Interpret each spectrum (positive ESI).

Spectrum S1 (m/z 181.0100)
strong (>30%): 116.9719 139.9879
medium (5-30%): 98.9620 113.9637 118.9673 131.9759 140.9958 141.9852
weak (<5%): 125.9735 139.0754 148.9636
Likely inorganic or metal-containing ion. This scan alone may not settle the call. Retention time: 397 s.

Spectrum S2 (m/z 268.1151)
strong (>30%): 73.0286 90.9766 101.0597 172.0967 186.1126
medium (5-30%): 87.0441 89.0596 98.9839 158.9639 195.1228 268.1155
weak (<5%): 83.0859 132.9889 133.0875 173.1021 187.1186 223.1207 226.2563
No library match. No formula scored well. Low-mass fragments fit 89.0596 C4H9O2+, 87.0441 C4H7O2+, 73.0286 C3H5O2+. Retention time: 395 s.

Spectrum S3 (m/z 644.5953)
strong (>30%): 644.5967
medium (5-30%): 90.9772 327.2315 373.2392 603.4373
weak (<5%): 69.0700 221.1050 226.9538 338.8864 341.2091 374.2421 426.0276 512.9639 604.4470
Ion formula C40H79NNaO3+; adduct and structure open. This ion alone may not settle the call. Retention time: 394 s.

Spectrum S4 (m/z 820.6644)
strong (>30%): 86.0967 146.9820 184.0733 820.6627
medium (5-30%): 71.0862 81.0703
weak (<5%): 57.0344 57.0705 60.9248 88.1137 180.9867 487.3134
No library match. No formula scored well. Low-mass fragments fit 86.0967 C5H12N+, 81.0703 C6H9+, 71.0862 C5H11+. Retention time: 393 s.

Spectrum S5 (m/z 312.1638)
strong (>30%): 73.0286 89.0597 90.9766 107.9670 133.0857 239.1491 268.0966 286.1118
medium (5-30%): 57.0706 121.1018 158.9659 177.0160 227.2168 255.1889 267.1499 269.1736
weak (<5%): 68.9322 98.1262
Tentative composition C12H26NO8+. This scan alone may not settle the call. Retention time: 397 s.
Assigned peaks: m/z 57.0706 C4H9+; m/z 73.0286 C3H5O2+; m/z 89.0597 C4H9O2+; m/z 121.1018 C9H13+; m/z 133.0857 C6H13O3+; m/z 239.1491 C10H23O6+ (loss of C2H3NO2)
Structure candidates for C12H22O8 [M+NH4]+, most likely first: 0.13 O=COCCOCCOCCOCCOCCOC=O (in silico); 0.87 none of these

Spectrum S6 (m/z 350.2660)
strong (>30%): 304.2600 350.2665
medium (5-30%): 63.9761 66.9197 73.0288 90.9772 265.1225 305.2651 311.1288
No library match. No formula scored well. Precursor loses CH2O2 to 304.2600. Low-mass fragments fit 73.0288 C3H5O2+. Retention time: 396 s.

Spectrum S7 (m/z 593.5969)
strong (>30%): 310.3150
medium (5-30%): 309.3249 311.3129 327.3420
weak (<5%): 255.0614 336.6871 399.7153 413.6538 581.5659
Ion formula C38H77N2O2+; adduct and structure open. This scan alone may not settle the call. Much of the strong signal is not assigned to this ion. Retention time: 394 s.

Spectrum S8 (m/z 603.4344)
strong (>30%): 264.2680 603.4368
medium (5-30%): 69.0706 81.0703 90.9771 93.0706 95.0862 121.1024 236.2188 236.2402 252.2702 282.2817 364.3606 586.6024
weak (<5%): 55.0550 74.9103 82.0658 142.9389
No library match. No formula scored well. Low-mass fragments fit 95.0862 C7H11+, 93.0706 C7H9+, 81.0703 C6H9+, 69.0706 C5H9+. Retention time: 395 s.

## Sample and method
Organism or sample type: Homo sapiens
Instrument: Q Exactive
Preparation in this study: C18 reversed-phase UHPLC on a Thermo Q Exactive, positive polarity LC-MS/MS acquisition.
Method: C18 RP-UHPLC, positive mode, Q Exactive
Material: blood plasma
Study: ONR HumanStudy
Repository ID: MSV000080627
